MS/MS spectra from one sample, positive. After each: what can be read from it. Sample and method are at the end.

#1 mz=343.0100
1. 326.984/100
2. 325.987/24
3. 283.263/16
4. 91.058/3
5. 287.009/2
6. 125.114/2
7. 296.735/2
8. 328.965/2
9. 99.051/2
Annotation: Reads as inorganic or metal-containing ion. Estimated probability 0.80. Observed at 1551 s.

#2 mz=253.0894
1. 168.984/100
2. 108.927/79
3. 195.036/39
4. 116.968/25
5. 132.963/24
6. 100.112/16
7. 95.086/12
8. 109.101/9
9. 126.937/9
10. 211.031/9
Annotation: Fragments with one fitting formula: 109.101 C8H13+, 95.086 C7H11+. Observed at 1624 s.

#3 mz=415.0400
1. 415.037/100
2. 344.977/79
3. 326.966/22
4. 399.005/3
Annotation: Reads as inorganic or metal-containing ion. Estimated probability 0.80. Observed at 1640 s.

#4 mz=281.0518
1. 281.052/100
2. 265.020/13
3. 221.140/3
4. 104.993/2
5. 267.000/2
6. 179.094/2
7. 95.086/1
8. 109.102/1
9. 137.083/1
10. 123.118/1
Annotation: No confident match or formula. Observed at 1651 s.

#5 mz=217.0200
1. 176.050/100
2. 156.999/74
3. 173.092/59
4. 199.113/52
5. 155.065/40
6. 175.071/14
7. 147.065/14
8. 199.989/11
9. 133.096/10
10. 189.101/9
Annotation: Neutral losses: C2H4O2 to 156.999. Observed at 1508 s.

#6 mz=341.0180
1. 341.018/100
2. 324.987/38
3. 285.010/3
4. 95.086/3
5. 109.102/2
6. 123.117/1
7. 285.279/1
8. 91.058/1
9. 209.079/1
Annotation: Fragments with one fitting formula: 109.102 C8H13+, 95.086 C7H11+. Formula candidates: C10H15O9P2+, score 0.14. Observed at 1588 s.

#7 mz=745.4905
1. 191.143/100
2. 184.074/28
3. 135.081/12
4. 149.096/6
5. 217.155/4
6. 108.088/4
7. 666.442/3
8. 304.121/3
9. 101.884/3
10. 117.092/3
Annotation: Fragments with one fitting formula: 149.096 C10H13O+, 135.081 C9H11O+. Observed at 1675 s.

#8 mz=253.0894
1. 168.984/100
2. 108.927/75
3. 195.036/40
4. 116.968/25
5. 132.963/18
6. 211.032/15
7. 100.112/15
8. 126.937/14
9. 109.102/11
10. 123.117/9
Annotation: Fragments with one fitting formula: 123.117 C9H15+, 109.102 C8H13+. Observed at 1781 s.

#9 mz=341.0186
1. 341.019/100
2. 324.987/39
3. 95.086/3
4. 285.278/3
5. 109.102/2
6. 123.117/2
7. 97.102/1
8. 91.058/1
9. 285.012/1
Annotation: Fragments with one fitting formula: 109.102 C8H13+, 95.086 C7H11+. Formula candidates: C10H15O9P2+, score 0.46. Observed at 1654 s.

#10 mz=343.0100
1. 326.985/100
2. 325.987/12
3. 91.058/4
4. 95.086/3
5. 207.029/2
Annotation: Reads as inorganic or metal-containing ion. Estimated probability 0.80. Observed at 1730 s.

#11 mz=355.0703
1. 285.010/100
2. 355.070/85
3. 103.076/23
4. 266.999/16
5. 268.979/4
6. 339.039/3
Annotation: Reads as siloxane background ion. Estimated probability 0.95. Observed at 1550 s.

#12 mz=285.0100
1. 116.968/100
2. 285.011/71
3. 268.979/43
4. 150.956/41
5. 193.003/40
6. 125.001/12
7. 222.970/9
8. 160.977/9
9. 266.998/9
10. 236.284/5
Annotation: Reads as inorganic or metal-containing ion. Estimated probability 0.80. Observed at 1711 s.

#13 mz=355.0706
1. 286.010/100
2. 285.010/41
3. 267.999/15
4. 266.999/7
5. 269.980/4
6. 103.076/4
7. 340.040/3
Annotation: Reads as siloxane background ion. A better scan would help confirm this. Estimated probability 0.93. Observed at 1695 s.

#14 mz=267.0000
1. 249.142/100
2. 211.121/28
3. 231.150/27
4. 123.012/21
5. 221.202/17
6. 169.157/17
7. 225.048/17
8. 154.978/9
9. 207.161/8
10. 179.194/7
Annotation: Reads as inorganic or metal-containing ion. A better scan would help confirm this. Estimated probability 0.78. Observed at 1710 s.

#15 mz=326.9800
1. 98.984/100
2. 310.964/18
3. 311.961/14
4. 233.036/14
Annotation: Reads as inorganic or metal-containing ion. Estimated probability 0.80. Observed at 1742 s.

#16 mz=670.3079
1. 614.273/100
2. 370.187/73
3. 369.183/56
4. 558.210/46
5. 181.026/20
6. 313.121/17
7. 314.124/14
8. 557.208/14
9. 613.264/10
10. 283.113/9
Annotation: No confident match or formula. Observed at 1590 s.

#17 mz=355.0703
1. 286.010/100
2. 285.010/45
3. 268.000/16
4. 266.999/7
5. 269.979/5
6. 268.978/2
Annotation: Reads as siloxane background ion. A better scan would help confirm this. Estimated probability 0.93. Observed at 1619 s.

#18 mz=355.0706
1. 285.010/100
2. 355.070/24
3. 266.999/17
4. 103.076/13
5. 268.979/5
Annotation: Reads as siloxane background ion. Estimated probability 0.95. Observed at 1480 s.

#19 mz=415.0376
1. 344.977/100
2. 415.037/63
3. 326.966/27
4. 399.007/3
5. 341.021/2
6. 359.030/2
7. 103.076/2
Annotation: Reads as inorganic or metal-containing ion. Estimated probability 0.80. Observed at 1746 s.

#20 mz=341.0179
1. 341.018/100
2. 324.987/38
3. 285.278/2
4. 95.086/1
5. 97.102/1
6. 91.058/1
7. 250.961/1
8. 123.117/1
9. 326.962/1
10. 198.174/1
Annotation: Formula candidates: C14H14ClN2O2S2+, score 0.90. Top candidate: [M+H]+ of C14H13ClN2O2S2. Observed at 1719 s.

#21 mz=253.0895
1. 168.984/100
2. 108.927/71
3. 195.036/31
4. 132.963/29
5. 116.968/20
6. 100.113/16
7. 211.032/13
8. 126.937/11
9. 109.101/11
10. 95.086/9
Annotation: Fragments with one fitting formula: 109.101 C8H13+, 95.086 C7H11+. Observed at 1691 s.

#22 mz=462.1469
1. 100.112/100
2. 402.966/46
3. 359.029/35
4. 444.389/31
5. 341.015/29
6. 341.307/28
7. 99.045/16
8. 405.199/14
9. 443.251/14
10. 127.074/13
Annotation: Reads as siloxane background ion. A better scan would help confirm this. Estimated probability 0.93. Observed at 1496 s.

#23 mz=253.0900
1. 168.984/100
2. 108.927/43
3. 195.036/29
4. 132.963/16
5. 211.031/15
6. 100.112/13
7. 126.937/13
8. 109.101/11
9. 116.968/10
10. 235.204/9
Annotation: Fragments with one fitting formula: 109.101 C8H13+. Observed at 1557 s.

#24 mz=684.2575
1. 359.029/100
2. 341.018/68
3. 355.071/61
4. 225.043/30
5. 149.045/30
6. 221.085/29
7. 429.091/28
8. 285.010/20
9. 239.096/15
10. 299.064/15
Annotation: Reads as siloxane background ion. Estimated probability 0.95. Observed at 1714 s.

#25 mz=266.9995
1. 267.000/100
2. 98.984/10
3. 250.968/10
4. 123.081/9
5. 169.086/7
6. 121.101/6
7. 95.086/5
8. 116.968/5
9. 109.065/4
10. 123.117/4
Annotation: Not annotated. Observed at 1782 s.

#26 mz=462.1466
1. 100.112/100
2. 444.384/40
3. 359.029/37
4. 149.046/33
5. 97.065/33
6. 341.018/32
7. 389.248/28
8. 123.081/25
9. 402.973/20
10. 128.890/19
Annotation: Fragments with one fitting formula: 100.112 C6H14N+, 97.065 C6H9O+. Observed at 1610 s.

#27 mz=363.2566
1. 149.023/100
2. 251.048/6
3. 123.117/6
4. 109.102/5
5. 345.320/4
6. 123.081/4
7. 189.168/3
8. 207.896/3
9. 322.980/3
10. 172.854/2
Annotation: Fragments with one fitting formula: 123.117 C9H15+. Formula candidates: C19H39O4S+, score 0.40. Observed at 1483 s.

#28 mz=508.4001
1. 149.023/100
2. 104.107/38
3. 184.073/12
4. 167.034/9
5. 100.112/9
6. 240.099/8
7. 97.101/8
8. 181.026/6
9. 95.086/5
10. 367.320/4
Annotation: Fragments with one fitting formula: 104.107 C5H14NO+, 100.112 C6H14N+, 97.101 C7H13+, 95.086 C7H11+. Observed at 1494 s.

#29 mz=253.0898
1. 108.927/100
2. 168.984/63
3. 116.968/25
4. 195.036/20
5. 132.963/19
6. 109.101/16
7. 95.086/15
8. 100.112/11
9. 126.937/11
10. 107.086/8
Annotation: Fragments with one fitting formula: 109.101 C8H13+, 107.086 C8H11+, 95.086 C7H11+. Observed at 1474 s.

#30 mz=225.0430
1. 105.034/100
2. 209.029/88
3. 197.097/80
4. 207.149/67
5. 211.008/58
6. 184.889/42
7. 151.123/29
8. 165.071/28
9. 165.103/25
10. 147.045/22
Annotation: Unassigned. Observed at 1548 s.

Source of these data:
Sample origin: Mus musculus
Acquired on: LTQ Orbitrap Velos
Preparation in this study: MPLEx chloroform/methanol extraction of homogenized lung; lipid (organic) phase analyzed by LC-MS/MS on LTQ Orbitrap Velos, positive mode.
Sample: method: lipidomics LC-MS/MS positive mode, LTQ Orbitrap Velos; material: lung; treatment: mock infection (PBS); time: 2 days
Data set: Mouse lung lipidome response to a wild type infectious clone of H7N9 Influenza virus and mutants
